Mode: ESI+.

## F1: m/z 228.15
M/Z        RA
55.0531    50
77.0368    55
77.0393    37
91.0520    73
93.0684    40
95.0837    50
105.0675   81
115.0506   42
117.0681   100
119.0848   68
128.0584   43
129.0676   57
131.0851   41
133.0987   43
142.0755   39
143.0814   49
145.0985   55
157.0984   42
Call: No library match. No formula scored well. tR 24.1 min.

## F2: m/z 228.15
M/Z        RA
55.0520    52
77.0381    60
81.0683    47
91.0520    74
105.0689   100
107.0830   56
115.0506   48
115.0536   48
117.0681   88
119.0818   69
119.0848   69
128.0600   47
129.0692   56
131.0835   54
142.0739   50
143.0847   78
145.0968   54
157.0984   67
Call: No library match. No formula scored well. tR 24.1 min.

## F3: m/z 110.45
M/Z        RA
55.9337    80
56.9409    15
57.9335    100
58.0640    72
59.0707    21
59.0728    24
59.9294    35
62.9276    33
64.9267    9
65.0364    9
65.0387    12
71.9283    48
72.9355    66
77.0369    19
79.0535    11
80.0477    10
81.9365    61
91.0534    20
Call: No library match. No formula scored well. tR 24.1 min.

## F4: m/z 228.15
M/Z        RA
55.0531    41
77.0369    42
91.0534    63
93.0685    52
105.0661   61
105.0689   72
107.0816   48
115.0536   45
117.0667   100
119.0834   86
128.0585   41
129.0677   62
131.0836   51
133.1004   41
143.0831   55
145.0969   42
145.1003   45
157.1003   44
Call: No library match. No formula scored well. Small ions: 107.0816 C3H11N2O2+. tR 24.1 min.

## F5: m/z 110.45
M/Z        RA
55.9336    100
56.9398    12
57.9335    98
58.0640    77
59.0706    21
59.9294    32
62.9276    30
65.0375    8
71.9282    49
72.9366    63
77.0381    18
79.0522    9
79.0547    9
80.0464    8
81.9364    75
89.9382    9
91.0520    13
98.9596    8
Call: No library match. No formula scored well. tR 24.1 min.

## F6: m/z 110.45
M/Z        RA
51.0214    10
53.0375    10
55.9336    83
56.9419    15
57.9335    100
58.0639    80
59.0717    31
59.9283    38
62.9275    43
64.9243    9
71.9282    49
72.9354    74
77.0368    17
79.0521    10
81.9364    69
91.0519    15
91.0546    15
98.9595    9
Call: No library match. No formula scored well. tR 24.0 min.

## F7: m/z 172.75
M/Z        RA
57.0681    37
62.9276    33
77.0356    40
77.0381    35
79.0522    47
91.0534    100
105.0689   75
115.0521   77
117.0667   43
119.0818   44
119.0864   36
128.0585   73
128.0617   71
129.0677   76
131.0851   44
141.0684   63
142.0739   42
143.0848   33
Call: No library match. No formula scored well. tR 24.1 min.

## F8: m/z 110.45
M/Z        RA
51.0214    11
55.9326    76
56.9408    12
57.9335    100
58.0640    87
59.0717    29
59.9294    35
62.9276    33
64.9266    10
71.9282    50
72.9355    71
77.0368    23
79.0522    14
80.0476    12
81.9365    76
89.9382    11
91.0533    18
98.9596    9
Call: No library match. No formula scored well. tR 24.1 min.

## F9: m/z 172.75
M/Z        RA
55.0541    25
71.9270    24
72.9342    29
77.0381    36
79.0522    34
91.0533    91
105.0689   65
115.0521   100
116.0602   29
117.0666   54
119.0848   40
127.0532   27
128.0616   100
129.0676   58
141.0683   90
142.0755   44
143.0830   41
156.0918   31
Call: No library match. No formula scored well. tR 24.1 min.

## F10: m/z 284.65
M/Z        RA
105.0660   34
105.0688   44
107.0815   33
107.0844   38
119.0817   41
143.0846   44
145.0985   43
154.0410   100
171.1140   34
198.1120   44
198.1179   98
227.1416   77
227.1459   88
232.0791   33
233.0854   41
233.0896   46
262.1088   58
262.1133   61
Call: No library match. No formula scored well. tR 24.0 min.

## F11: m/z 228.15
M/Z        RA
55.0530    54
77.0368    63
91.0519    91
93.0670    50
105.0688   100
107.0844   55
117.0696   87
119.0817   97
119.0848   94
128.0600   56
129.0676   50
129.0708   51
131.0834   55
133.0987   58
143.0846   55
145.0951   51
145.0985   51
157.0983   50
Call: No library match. No formula scored well. Small ions: 117.0696 C9H9+. tR 24.0 min.

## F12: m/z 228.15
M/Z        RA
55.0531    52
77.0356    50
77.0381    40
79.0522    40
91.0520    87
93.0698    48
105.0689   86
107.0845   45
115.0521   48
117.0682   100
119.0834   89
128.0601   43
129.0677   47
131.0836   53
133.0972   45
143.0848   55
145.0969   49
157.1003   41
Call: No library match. No formula scored well. Small ions: 93.0698 C7H9+. tR 24.1 min.

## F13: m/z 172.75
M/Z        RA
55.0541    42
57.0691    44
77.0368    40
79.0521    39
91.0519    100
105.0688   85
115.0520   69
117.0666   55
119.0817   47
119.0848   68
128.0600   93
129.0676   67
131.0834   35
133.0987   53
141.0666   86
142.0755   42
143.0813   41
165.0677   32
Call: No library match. No formula scored well. tR 24.0 min.

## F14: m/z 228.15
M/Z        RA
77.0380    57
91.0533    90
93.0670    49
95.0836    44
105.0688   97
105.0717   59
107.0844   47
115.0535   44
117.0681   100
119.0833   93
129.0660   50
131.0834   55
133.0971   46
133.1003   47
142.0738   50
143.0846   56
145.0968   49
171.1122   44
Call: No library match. No formula scored well. tR 24.0 min.

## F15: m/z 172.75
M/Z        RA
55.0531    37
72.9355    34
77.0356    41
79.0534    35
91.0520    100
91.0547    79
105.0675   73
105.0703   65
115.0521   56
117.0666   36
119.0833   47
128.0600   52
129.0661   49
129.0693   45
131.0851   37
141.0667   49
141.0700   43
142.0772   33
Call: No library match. No formula scored well. tR 24.1 min.

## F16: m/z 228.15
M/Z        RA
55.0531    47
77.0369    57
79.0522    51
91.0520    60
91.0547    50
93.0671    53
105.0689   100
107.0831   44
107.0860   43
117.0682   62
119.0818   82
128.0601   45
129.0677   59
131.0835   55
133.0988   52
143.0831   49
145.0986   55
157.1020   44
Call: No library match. No formula scored well. Small ions: 107.0860 C8H11+, 91.0547 C7H7+. tR 24.1 min.

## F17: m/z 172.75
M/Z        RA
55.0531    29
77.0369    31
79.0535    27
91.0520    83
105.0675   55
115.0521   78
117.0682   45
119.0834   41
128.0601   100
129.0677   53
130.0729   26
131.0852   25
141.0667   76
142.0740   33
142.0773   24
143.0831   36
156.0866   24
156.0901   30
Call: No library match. No formula scored well. tR 24.1 min.

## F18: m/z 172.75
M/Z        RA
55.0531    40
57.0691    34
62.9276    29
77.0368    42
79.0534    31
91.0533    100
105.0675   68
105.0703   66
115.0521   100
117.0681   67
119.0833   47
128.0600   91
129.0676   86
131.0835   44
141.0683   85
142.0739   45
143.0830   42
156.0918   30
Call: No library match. No formula scored well. tR 24.1 min.

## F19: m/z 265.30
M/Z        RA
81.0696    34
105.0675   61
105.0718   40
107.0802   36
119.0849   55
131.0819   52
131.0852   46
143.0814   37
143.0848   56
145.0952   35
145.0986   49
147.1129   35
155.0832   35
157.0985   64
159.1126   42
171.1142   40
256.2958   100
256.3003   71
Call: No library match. No formula scored well. tR 24.1 min.

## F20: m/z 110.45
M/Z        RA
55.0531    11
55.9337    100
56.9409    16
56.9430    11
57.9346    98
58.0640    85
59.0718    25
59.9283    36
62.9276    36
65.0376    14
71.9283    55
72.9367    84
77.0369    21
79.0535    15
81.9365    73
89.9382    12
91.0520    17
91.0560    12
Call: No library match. No formula scored well. tR 24.1 min.

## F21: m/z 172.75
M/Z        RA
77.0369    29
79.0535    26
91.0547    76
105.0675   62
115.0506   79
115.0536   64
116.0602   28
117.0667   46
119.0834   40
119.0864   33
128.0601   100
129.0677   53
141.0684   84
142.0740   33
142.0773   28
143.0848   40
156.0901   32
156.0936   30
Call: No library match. No formula scored well. tR 24.1 min.

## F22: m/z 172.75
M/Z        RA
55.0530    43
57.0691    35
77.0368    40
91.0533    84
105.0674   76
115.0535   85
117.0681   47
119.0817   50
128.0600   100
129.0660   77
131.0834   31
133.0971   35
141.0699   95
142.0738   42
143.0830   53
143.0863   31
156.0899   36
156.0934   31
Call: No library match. No formula scored well. tR 24.0 min.

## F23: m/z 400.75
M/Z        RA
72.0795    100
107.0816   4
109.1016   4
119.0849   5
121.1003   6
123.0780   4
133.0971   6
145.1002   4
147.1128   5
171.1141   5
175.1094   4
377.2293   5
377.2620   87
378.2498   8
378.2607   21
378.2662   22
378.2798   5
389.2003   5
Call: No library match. No formula scored well. Small ions: 147.1128 C6H15N2O2+. tR 24.1 min.

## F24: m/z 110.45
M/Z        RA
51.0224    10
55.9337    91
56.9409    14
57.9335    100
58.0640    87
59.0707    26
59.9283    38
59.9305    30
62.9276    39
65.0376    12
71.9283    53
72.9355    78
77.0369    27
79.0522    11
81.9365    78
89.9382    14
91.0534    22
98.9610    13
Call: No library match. No formula scored well. tR 24.1 min.

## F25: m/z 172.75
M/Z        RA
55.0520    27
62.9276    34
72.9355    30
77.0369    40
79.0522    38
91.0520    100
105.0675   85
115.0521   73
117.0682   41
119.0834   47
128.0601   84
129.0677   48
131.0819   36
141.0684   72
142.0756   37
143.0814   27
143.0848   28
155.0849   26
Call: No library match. No formula scored well. tR 24.1 min.

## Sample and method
Species named by the depositors: Water
Study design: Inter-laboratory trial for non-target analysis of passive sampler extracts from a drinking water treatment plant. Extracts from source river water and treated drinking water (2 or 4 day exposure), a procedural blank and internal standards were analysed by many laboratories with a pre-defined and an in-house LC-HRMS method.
Material: drinking water passive sampler extract
Method: in-house method, reversed-phase LC-HRMS
